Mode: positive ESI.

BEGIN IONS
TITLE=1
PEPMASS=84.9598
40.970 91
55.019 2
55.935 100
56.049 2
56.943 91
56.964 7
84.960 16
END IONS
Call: Reads as inorganic or metal-containing ion. (p = 0.80).

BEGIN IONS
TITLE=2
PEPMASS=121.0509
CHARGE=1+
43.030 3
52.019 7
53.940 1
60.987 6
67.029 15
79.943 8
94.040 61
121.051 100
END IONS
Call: Likely Purine, c1ncc2nc[nH]c2n1 (C5H4N4, [M+H]+). Class: Diazines. (p = 0.80).
Possible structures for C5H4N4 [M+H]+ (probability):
Purine, c1ncc2nc[nH]c2n1 80%
4-aminopyrimidine-5-carbonitrile, N#Cc1cncnc1N 4%
1H-pyrrolo[2,3-d]imidazol-5-imine, N=C1C=c2[nH]cnc2=N1 3%
not listed 13%
Peak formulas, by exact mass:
121.051 = C5H5N4+ precursor
94.040 = C4H4N3+ (loss of HCN)
67.029 = C3H3N2+ (loss of C2H2N2)
52.019 = C3H2N+ (loss of C2H3N3)

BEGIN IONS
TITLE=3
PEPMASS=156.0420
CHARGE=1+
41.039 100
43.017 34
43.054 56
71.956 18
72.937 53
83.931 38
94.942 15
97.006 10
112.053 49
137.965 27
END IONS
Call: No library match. No formula scored well. By mass alone: 43.054 C3H7+.

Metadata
Organism: Homo sapiens
Mass spectrometer: 6545 Q-TOF LC/MS
Dose: 10 uL injection
Dataset: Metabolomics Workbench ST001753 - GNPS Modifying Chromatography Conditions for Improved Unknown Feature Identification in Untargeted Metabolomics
